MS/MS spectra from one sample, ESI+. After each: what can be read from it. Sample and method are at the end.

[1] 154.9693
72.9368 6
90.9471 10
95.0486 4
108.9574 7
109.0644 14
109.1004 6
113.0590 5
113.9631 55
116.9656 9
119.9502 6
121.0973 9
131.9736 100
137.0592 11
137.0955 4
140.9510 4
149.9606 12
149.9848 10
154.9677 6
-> Reads as inorganic or metal-containing ion. tR 14.6 min.

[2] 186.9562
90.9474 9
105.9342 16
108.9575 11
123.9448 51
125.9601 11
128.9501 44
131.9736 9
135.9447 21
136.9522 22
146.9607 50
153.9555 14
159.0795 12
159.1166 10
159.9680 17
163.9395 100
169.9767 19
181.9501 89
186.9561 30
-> Reads as inorganic or metal-containing ion. tR 14.6 min.

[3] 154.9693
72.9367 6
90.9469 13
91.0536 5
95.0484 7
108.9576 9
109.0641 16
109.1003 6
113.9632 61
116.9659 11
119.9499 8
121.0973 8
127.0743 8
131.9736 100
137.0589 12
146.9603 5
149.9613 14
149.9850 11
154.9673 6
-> Reads as inorganic or metal-containing ion. tR 14.7 min.

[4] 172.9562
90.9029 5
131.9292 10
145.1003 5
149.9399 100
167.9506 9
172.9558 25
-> Reads as inorganic or metal-containing ion. tR 14.7 min.

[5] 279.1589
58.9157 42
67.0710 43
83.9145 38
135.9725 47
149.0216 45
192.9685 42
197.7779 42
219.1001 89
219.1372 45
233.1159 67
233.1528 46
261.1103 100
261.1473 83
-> The ion is C16H23O4+. tR 14.7 min.

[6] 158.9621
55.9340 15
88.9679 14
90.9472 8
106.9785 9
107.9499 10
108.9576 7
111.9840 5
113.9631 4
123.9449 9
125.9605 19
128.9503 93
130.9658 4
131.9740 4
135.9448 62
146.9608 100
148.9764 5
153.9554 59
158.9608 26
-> Reads as inorganic or metal-containing ion. tR 14.8 min.

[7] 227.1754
100.1115 39 C6H14N+
167.0690 2
197.8960 1
199.1116 2
209.1643 32 C12H21N2O+ loss of H2O
216.8903 3
221.9028 2
227.1746 100 C12H23N2O2+ (precursor)
-> Tentatively 1,8-diazacyclotetradecane-2,7-dione, O=C1CCCCC(=O)NCCCCCCN1 (C12H22N2O2, [M+H]+). tR 14.8 min.
Ranked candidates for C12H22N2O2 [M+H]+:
  1,8-diazacyclotetradecane-2,7-dione, O=C1CCCCC(=O)NCCCCCCN1 (62%)
  not listed (38%)

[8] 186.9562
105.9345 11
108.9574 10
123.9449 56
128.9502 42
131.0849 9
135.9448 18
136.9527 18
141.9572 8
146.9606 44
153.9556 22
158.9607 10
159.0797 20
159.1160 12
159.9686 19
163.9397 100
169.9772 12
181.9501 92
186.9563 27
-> Reads as inorganic or metal-containing ion. tR 14.8 min.

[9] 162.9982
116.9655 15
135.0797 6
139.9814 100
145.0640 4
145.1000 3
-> Reads as inorganic or metal-containing ion. tR 14.8 min.

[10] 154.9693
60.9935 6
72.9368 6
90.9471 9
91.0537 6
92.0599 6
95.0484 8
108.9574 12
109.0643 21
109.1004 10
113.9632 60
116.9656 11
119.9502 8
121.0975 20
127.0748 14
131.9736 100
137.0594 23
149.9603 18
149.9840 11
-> Reads as inorganic or metal-containing ion. tR 14.9 min.

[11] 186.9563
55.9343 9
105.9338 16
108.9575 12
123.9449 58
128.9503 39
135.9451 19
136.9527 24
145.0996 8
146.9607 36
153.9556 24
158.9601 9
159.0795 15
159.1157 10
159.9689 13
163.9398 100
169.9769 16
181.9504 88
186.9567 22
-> Reads as inorganic or metal-containing ion. tR 14.9 min.

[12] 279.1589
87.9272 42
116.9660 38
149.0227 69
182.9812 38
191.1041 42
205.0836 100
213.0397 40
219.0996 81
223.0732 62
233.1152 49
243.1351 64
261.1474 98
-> Tentative composition C16H23O4+. tR 14.9 min.

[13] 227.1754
100.1116 44 C6H14N+
114.0912 2
117.1381 2 C6H17N2+
167.0704 3
181.0865 2
185.0960 2
199.1116 4
209.0964 2
209.1165 2
209.1646 32 C12H21N2O+ loss of H2O
227.1749 100 C12H23N2O2+ (precursor)
-> The ion is C12H23N2O2+. A better scan would help confirm this. tR 15.0 min.

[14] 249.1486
119.0843 7 C9H11+
133.0999 6 C10H13+
157.1000 7 C12H13+ loss of C3H8O3
161.0945 12 C11H13O+ loss of C4H8O2
175.1100 7 C12H15O+ loss of C3H6O2
179.1044 6
189.0891 12
189.1258 13 C13H17O+ loss of C2H4O2
189.1622 6
193.1207 6 C12H17O2+ loss of C3H4O
203.1047 13
203.1420 14 C14H19O+ loss of CH2O2
207.1001 7 C12H15O3+ loss of C3H6
213.1263 4 C15H17O+ loss of 2 H2O
221.1155 7 C13H17O3+ loss of C2H4
231.0987 14
231.1351 19
249.1464 100 C15H21O3+ (precursor)
-> The ion is C15H21O3+. tR 15.0 min.
Ranked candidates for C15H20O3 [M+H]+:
  parthenolide, C=C1C(=O)OC2C1CCC(C)=CCCC1(C)OC21 (20%)
  C=C1C(=O)OC2C=C(C)CCC3OC3(C)CCC12 (4%)
  not listed (76%)

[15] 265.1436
52.0293 22
97.8615 22
123.1156 24 C9H15+
149.0937 25
149.9926 24
177.0907 36 C11H13O2+ loss of C4H8O2
191.1058 54 C12H15O2+ loss of C3H6O2
195.0634 24 C10H11O4+ loss of C5H10
201.1267 23 C14H17O+ loss of CH2O2 + H2O
205.0841 64 C12H13O3+ loss of C3H8O
205.1197 45
209.1154 58 C12H17O3+ loss of C3H4O
219.1001 37 C13H15O3+ loss of C2H6O
219.1368 82 C14H19O2+ loss of CH2O2
229.1203 40
233.1159 33 C14H17O3+ loss of CH4O
247.1296 100
247.1657 31
-> The ion is C15H21O4+. tR 15.1 min.

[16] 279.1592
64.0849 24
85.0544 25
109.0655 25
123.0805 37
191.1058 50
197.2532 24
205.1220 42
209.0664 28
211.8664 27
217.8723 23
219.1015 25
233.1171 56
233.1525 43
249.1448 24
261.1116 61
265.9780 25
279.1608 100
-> The ion is C16H23O4+. tR 15.1 min.

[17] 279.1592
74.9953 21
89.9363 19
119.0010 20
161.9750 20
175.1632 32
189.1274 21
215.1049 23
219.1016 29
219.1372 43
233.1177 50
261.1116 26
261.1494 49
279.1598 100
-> Tentative composition C16H23O4+. tR 15.2 min.

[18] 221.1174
60.0787 3
111.0791 3 C7H11O+
117.0255 3
133.1006 5 C10H13+ loss of C3H4O3
147.0788 4
159.8230 3
161.0948 8 C11H13O+ loss of C2H4O2
165.0539 29 C9H9O3+ loss of C4H8
165.0903 5 C10H13O2+ loss of C3H4O
175.0730 7
175.1110 8 C12H15O+ loss of CH2O2
175.9749 4
179.1058 26 C11H15O2+ loss of C2H2O
189.0907 5 C12H13O2+ loss of CH4O
193.1212 7 C12H17O2+ loss of CO
203.0692 9
203.1061 12 C13H15O2+ loss of H2O
221.1162 100 C13H17O3+ (precursor)
-> C13H17O3+; most likely C13H16O3 as [M+H]+. No structure assigned. tR 15.3 min.

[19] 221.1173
121.0650 5 C8H9O+
123.0441 4 C7H7O2+ loss of C6H10O
130.0828 3
133.1008 5 C10H13+ loss of C3H4O3
159.1171 3 C12H15+ loss of CH2O3
161.0957 6 C11H13O+ loss of C2H4O2
165.0541 22 C9H9O3+ loss of C4H8
165.0907 3 C10H13O2+ loss of C3H4O
175.0753 7 C11H11O2+ loss of C2H6O
175.1113 8 C12H15O+ loss of CH2O2
175.1482 3
179.1058 21 C11H15O2+ loss of C2H2O
193.1227 4
193.1581 5
203.0700 5
203.1068 9
208.7522 3
221.1150 100 C13H17O3+ (precursor)
-> C13H17O3+; most likely C13H16O3 as [M+H]+. No structure assigned. tR 15.3 min.

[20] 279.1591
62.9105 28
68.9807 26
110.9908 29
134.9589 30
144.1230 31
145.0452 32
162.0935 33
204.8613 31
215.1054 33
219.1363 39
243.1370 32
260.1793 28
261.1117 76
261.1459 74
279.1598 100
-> Tentative composition C16H23O4+. tR 15.3 min.

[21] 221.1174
66.9476 3
119.8846 3
121.0644 5 C8H9O+
147.0793 4 C10H11O+ loss of C3H6O2
161.0962 6 C11H13O+ loss of C2H4O2
165.0543 25 C9H9O3+ loss of C4H8
175.0748 4 C11H11O2+ loss of C2H6O
175.1115 10 C12H15O+ loss of CH2O2
175.1484 6
179.1055 19 C11H15O2+ loss of C2H2O
193.1003 3
193.1214 4 C12H17O2+ loss of CO
193.1584 4
196.7843 3
203.0709 6
203.1068 9
203.1424 4
221.1173 100 C13H17O3+ (precursor)
-> C13H17O3+; most likely C13H16O3 as [M+H]+. No structure assigned. tR 15.5 min.

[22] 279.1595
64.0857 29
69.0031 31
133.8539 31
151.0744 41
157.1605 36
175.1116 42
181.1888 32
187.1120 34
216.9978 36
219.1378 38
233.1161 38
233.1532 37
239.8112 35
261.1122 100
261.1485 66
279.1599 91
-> Tentative composition C16H23O4+. tR 15.6 min.

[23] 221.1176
91.9871 3
121.0648 5 C8H9O+
133.1008 4 C10H13+ loss of C3H4O3
137.0592 5 C8H9O2+ loss of C5H8O
147.0221 3
151.0744 4 C9H11O2+ loss of C4H6O
161.0959 7 C11H13O+ loss of C2H4O2
165.0539 24 C9H9O3+ loss of C4H8
175.0748 10 C11H11O2+ loss of C2H6O
175.1120 8 C12H15O+ loss of CH2O2
179.1058 25 C11H15O2+ loss of C2H2O
193.0860 6 C11H13O3+ loss of C2H4
193.1210 6 C12H17O2+ loss of CO
197.8354 4
203.0700 7
203.1064 10 C13H15O2+ loss of H2O
209.0710 4
221.1150 100 C13H17O3+ (precursor)
-> C13H17O3+; most likely C13H16O3 as [M+H]+. No structure assigned. tR 15.7 min.

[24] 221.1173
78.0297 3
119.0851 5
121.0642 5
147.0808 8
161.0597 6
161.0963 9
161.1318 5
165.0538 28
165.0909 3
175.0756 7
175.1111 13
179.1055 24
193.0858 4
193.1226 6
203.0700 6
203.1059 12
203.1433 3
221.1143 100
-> Mass differences fit H2O to 203.1059, C2H2O to 179.1055, CH2O2 to 175.1111, C4H8 to 165.0538. Ranked ion formulas (unconfirmed): C13H17O3+, score 0.89. Assuming C13H17O3+: peaks explained: 203.1059 C13H15O2+, 193.0858 C11H13O3+, 179.1055 C11H15O2+, 175.1111 C12H15O+, 175.0756 C11H11O2+, 165.0909 C10H13O2+, 165.0538 C9H9O3+, 161.0963 C11H13O+, 161.0597 C10H9O2+, 147.0808 C10H11O+, 121.0642 C8H9O+, 119.0851 C9H11+. tR 15.7 min.

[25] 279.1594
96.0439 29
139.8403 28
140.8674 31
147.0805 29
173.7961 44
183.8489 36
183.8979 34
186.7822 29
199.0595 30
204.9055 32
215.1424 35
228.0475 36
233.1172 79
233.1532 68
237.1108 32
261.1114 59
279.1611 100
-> The ion is C16H23O4+. tR 15.8 min.

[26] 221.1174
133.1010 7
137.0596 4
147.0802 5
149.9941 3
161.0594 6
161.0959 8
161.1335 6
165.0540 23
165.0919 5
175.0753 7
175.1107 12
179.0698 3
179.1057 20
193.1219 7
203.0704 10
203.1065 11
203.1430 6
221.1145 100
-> Mass differences fit H2O to 203.1065, C2H2O to 179.1057, CH2O2 to 175.1107, C4H8 to 165.0540. Ranked ion formulas (unconfirmed): C13H17O3+, score 0.95. Assuming C13H17O3+: peaks explained: 203.1065 C13H15O2+, 193.1219 C12H17O2+, 179.1057 C11H15O2+, 179.0698 C10H11O3+, 175.1107 C12H15O+, 175.0753 C11H11O2+, 165.0540 C9H9O3+, 161.0959 C11H13O+, 161.0594 C10H9O2+, 147.0802 C10H11O+, 137.0596 C8H9O2+, 133.1010 C10H13+. tR 15.9 min.

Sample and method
Source given for the study: environmental samples
Acquired on: LTQ Orbitrap Elite
Study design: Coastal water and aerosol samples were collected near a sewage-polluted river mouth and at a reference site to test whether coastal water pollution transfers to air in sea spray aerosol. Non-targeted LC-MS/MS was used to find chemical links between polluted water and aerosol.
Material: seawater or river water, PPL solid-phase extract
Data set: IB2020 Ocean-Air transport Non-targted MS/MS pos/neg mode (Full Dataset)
Keywords: Non-targted MS/MS, DOM, Aerosols, Anthropogenic pollution
Accession: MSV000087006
